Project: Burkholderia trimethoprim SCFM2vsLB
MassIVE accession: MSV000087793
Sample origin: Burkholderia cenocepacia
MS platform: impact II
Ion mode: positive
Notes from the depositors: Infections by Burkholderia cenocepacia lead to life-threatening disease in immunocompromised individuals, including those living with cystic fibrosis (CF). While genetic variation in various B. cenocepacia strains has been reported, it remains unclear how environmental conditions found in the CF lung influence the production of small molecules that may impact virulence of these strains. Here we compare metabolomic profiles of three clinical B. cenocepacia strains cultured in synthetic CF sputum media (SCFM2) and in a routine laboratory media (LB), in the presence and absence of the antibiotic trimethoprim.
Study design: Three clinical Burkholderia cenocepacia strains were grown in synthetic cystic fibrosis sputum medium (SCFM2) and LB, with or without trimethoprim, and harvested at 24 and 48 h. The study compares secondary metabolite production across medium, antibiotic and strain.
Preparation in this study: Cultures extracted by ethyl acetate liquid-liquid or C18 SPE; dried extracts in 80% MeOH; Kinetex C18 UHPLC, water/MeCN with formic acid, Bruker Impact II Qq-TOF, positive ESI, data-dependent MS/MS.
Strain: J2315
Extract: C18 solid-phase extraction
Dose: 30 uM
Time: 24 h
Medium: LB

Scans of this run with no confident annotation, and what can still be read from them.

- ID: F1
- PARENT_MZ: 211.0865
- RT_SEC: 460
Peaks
86.097 <4>; 140.049 <3> (C10H6N+); 167.061 <6> (C11H7N2+); 169.077 <40> (C11H9N2+);
193.076 <35> (C13H9N2+); 211.086 <100> (C13H11N2O+ precursor)
//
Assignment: Tentatively 1-acetyl beta carboline, CC(=O)c1nccc2c1[nH]c1ccccc12 (C13H10N2O, [M+H]+).
Chance of each structure for C13H10N2O [M+H]+: 1-acetyl beta carboline, CC(=O)c1nccc2c1[nH]c1ccccc12 (0.57) | 1-(9H-pyrido[3,4-b]indol-3-yl)ethanone, CC(=O)c1cc2c(cn1)[nH]c1ccccc12 (0.04) | not listed (0.39)

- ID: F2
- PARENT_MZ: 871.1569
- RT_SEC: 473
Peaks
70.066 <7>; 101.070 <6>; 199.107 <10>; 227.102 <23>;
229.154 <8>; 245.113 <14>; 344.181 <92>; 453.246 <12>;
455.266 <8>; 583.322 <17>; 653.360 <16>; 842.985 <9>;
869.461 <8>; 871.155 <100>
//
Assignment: Low-mass fragments fit 101.070 C4H9N2O+, 70.066 C4H8N+. No formula scored well. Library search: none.

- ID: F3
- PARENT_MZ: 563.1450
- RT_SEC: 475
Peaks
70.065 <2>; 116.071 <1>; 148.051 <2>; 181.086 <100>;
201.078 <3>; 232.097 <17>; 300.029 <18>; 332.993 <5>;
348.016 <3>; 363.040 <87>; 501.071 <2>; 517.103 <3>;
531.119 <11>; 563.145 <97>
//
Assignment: Losses from the precursor: CH4O to 531.119. Candidate ion formulas, none certain: C18H32N2O16P+ 0.09. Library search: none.

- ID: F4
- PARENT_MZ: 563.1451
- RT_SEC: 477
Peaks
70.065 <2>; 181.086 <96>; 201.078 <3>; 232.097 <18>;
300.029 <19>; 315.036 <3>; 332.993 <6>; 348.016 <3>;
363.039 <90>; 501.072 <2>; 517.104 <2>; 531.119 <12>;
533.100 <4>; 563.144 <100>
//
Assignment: Losses from the precursor: CH4O to 531.119. Candidate ion formulas, none certain: C18H32N2O16P+ 0.09. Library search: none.

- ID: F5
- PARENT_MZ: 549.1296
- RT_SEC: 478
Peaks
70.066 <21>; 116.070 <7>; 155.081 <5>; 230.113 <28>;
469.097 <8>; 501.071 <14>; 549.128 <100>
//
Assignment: Low-mass fragments fit 116.070 C5H10NO2+, 70.066 C4H8N+. Possible markers: 70.066 (proline immonium). No formula scored well. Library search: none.

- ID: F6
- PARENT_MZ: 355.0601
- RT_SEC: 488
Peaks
97.077 <3> (C5H9N2+); 229.097 <3>; 241.097 <10>; 259.055 <4>;
273.069 <4>; 275.085 <17>; 276.086 <3>; 293.040 <32> (C13H13N2O2S2+);
307.057 <9> (C14H15N2O2S2+); 308.063 <9>; 325.013 <21> (C13H13N2O2S3+); 355.060 <100> (C15H19N2O2S3+ precursor)
//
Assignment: Ion C15H19N2O2S3+, likely [M+H]+ of C15H18N2O2S3; structure open.

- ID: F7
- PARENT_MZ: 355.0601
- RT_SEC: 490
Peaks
97.076 <3> (C5H9N2+); 229.097 <4>; 241.097 <10> (C11H17N2O2S+); 259.054 <5>;
274.079 <4>; 275.085 <18>; 277.012 <3> (C9H13N2O2S3+); 293.042 <33>;
307.057 <10> (C14H15N2O2S2+); 308.065 <8>; 309.990 <4>; 325.014 <23> (C13H13N2O2S3+);
340.036 <3>; 355.061 <100> (C15H19N2O2S3+ precursor)
//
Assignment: Ion C15H19N2O2S3+, likely [M+H]+ of C15H18N2O2S3; structure open.

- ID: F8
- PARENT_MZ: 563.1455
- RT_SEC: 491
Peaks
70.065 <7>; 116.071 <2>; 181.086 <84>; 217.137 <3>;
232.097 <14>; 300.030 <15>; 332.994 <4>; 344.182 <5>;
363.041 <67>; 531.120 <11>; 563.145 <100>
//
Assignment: Losses from the precursor: CH4O to 531.120. Low-mass fragments fit 70.065 C4H8N+. Candidate ion formulas, none certain: C18H32N2O16P+ 0.23. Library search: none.

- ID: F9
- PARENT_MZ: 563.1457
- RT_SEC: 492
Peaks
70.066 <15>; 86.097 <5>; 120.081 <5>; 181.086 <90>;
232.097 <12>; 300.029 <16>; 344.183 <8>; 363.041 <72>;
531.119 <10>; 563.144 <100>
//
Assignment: Losses from the precursor: CH4O to 531.119. Low-mass fragments fit 86.097 C5H12N+, 70.066 C4H8N+. Possible markers: 70.066 (proline immonium). Candidate ion formulas, none certain: C18H32N2O16P+ 0.11. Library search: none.

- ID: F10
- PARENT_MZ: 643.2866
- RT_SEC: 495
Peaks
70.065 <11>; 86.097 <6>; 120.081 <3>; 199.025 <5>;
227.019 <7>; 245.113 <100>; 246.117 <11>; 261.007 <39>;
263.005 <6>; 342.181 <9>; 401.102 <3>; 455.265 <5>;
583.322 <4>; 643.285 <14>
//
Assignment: Low-mass fragments fit 86.097 C5H12N+, 70.065 C4H8N+. No formula scored well. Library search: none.

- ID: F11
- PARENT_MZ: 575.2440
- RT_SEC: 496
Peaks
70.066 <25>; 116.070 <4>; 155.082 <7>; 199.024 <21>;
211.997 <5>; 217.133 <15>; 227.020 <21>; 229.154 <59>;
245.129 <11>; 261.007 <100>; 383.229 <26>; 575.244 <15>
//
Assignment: Low-mass fragments fit 70.066 C4H8N+. Possible markers: 70.066 (proline immonium). Candidate ion formulas, none certain: C25H39N2O13+ 0.10. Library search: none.

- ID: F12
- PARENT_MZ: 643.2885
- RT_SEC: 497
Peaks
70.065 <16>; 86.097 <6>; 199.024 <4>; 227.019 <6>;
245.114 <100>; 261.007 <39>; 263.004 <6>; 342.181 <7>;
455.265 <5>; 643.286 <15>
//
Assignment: Low-mass fragments fit 86.097 C5H12N+, 70.065 C4H8N+. Possible markers: 70.065 (proline immonium). No formula scored well. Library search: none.

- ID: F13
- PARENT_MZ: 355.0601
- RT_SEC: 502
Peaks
144.044 <24> (C9H6NO+); 189.996 <7>; 210.021 <6>; 217.990 <9>;
236.001 <13>; 241.096 <12>; 274.076 <5>; 275.085 <19>;
293.041 <33>; 307.057 <13> (C14H15N2O2S2+); 308.063 <9>; 325.013 <23> (C13H13N2O2S3+);
353.058 <20>; 355.059 <100> (C15H19N2O2S3+ precursor)
//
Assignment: Ion C15H19N2O2S3+, likely [M+H]+ of C15H18N2O2S3; structure open.

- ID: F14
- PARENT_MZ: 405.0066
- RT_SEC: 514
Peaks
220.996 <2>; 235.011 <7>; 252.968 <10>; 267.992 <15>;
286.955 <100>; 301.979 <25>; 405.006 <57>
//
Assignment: Reads as inorganic or metal-containing ion.

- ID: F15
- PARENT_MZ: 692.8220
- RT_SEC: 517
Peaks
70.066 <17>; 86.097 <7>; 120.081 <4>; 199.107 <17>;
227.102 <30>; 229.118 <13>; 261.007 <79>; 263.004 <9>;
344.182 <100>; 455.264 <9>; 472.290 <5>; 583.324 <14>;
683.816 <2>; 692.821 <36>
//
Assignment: Low-mass fragments fit 86.097 C5H12N+, 70.066 C4H8N+. Possible markers: 70.066 (proline immonium). No formula scored well. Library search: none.

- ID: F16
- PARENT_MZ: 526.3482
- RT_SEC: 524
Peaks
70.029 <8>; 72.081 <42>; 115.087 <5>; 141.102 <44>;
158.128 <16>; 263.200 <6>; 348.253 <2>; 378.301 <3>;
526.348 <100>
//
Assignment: Low-mass fragments fit 115.087 C5H11N2O+, 72.081 C4H10N+, 70.029 C3H4NO+. Candidate ion formulas, none certain: C27H48N3O7+ 0.09. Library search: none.

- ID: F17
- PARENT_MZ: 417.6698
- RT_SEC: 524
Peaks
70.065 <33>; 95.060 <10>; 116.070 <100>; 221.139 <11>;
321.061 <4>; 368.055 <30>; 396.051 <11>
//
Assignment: Low-mass fragments fit 116.070 C5H10NO2+, 70.065 C4H8N+. Possible markers: 70.065 (proline immonium). No formula scored well. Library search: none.

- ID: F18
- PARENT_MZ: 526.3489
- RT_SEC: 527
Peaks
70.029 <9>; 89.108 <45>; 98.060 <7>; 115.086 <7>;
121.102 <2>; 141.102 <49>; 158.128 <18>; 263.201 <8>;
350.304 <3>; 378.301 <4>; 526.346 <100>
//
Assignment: Low-mass fragments fit 115.086 C5H11N2O+, 89.108 C4H13N2+, 70.029 C3H4NO+. No formula scored well. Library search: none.

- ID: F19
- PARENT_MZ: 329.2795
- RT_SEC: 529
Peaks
84.081 <99> (C5H10N+); 95.086 <4>; 109.101 <3>; 130.086 <34> (C6H12NO2+);
147.113 <13> (C6H15N2O2+); 311.267 <3>; 329.280 <100> (C18H37N2O3+ precursor)
//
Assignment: [M+H]+ of C18H36N2O3; a weak lead is Lauroyl Lysine, CCCCCCCCCCCC(=O)NCCCCC(N)C(=O)O or something close to it. Class: Carboxylic acids and derivatives.
Chance of each structure for C18H36N2O3 [M+H]+: Lauroyl Lysine, CCCCCCCCCCCC(=O)NCCCCC(N)C(=O)O (0.64) | Lys-C12:0, CCCCCCCCCCCC(=O)NC(CCCCN)C(=O)O (0.10) | not listed (0.26)

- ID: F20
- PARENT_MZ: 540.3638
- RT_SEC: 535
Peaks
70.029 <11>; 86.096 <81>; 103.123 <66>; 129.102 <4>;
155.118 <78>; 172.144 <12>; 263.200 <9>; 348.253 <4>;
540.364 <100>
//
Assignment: Low-mass fragments fit 103.123 C5H15N2+, 86.096 C5H12N+, 70.029 C3H4NO+. Possible markers: 86.096 (leucine or isoleucine immonium). Candidate ion formulas, none certain: C28H50N3O7+ 0.10. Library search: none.

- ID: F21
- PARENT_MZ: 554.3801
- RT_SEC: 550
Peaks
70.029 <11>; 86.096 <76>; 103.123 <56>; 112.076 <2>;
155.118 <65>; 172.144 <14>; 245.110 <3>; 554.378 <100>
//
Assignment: Low-mass fragments fit 103.123 C5H15N2+, 86.096 C5H12N+, 70.029 C3H4NO+. Possible markers: 86.096 (leucine or isoleucine immonium). No formula scored well. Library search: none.

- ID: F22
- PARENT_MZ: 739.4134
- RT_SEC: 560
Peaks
70.065 <19> (C4H8N+); 188.046 <5> (C9H6N3O2+); 229.154 <100> (C11H21N2O3+); 273.135 <31>;
301.130 <21>; 439.290 <18>; 511.265 <11>; 739.412 <13> (C37H55N8O8+ precursor)
//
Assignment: Ion C37H55N8O8+, likely [M+H]+ of C37H54N8O8; structure open. Class: Carboxylic acids and derivatives.

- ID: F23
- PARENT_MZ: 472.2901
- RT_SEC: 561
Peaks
72.045 <8> (C3H6NO+); 81.070 <14> (C6H9+); 90.055 <59> (C3H8NO2+); 95.086 <20> (C7H11+);
109.101 <11> (C8H13+); 121.101 <13> (C9H13+); 135.117 <8> (C10H15+); 287.201 <6>;
337.237 <10> (C20H33O4+); 350.269 <17> (C21H36NO3+); 382.295 <100> (C22H40NO4+); 422.255 <6> (C23H36NO6+);
454.280 <14> (C24H40NO7+); 472.291 <80> (C24H42NO8+ precursor)
//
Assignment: Ion C24H42NO8+, likely [M+H]+ of C24H41NO8; structure open. Class: Carboxylic acids and derivatives. A better scan would help confirm this.

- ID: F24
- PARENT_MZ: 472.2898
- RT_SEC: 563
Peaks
72.044 <8> (C3H6NO+); 81.070 <17> (C6H9+); 90.055 <73> (C3H8NO2+); 95.086 <29> (C7H11+);
104.071 <9> (C4H10NO2+); 109.101 <15> (C8H13+); 119.086 <7> (C9H11+); 121.101 <12> (C9H13+);
135.117 <10> (C10H15+); 147.117 <7> (C11H15+); 350.268 <19> (C21H36NO3+); 382.295 <100> (C22H40NO4+);
454.280 <14> (C24H40NO7+); 472.290 <89> (C24H42NO8+ precursor)
//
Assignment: Ion C24H42NO8+, likely [M+H]+ of C24H41NO8; structure open. Class: Carboxylic acids and derivatives.

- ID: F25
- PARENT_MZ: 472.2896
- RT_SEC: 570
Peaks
70.065 <52> (C4H8N+); 81.070 <6> (C6H9+); 90.055 <23> (C3H8NO2+); 109.101 <6> (C8H13+);
121.101 <5> (C9H13+); 147.118 <3>; 229.155 <100>; 350.268 <13> (C21H36NO3+);
368.055 <39>; 382.294 <54> (C22H40NO4+); 472.290 <45> (C24H42NO8+ precursor)
//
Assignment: Ion C24H42NO8+, likely [M+H]+ of C24H41NO8; structure open. Class: Carboxylic acids and derivatives. A better scan would help confirm this.

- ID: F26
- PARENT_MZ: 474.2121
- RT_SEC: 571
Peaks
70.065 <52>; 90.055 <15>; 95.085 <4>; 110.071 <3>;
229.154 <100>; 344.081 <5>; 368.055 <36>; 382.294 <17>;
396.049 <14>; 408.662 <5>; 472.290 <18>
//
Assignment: Low-mass fragments fit 90.055 C3H8NO2+, 70.065 C4H8N+. Possible markers: 70.065 (proline immonium). No formula scored well. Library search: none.

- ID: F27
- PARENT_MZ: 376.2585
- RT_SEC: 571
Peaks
125.071 <3> (C6H9N2O+); 209.128 <13> (C11H17N2O2+); 218.128 <8> (C12H16N3O+); 292.201 <16> (C16H26N3O2+);
302.185 <14> (C17H24N3O2+); 376.258 <100> (C21H34N3O3+ precursor)
//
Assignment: Tentatively CC(C)(C)C(=O)Nc1cc(NC(=O)C(C)(C)C)cc(NC(=O)C(C)(C)C)c1 (C21H33N3O3, [M+H]+).
Chance of each structure for C21H33N3O3 [M+H]+: CC(C)(C)C(=O)Nc1cc(NC(=O)C(C)(C)C)cc(NC(=O)C(C)(C)C)c1 (0.68) | N-[3,5-bis(2-methylbutanoylamino)phenyl]-2-methylbutanamide, CCC(C)C(=O)Nc1cc(NC(=O)C(C)CC)cc(NC(=O)C(C)CC)c1 (0.06) | N-[3,5-bis(3-methylbutanoylamino)phenyl]-3-methylbutanamide, CC(C)CC(=O)Nc1cc(NC(=O)CC(C)C)cc(NC(=O)CC(C)C)c1 (0.03) | not listed (0.23)

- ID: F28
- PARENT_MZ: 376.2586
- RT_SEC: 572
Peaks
125.070 <3> (C6H9N2O+); 209.128 <16> (C11H17N2O2+); 218.128 <8> (C12H16N3O+); 275.174 <9> (C16H23N2O2+);
292.201 <18> (C16H26N3O2+); 302.185 <15> (C17H24N3O2+); 343.226 <1>; 376.258 <100> (C21H34N3O3+ precursor)
//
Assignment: Tentatively CC(C)(C)C(=O)Nc1cc(NC(=O)C(C)(C)C)cc(NC(=O)C(C)(C)C)c1 (C21H33N3O3, [M+H]+). Class: Benzene and substituted derivatives.
Chance of each structure for C21H33N3O3 [M+H]+: CC(C)(C)C(=O)Nc1cc(NC(=O)C(C)(C)C)cc(NC(=O)C(C)(C)C)c1 (0.68) | not listed (0.32)

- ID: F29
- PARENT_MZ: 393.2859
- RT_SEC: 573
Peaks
209.128 <8> (C11H17N2O2+); 292.202 <14> (C16H26N3O2+); 302.185 <20>; 376.259 <100> (C21H34N3O3+)
//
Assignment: Tentatively CC(C)(C)C(=O)Nc1cc(NC(=O)C(C)(C)C)cc(NC(=O)C(C)(C)C)c1 (C21H33N3O3, [M+NH4]+). Class: Benzene and substituted derivatives.
Chance of each structure for C21H33N3O3 [M+NH4]+: CC(C)(C)C(=O)Nc1cc(NC(=O)C(C)(C)C)cc(NC(=O)C(C)(C)C)c1 (0.65) | N-[3,5-bis(2-methylbutanoylamino)phenyl]-2-methylbutanamide, CCC(C)C(=O)Nc1cc(NC(=O)C(C)CC)cc(NC(=O)C(C)CC)c1 (0.05) | not listed (0.30)
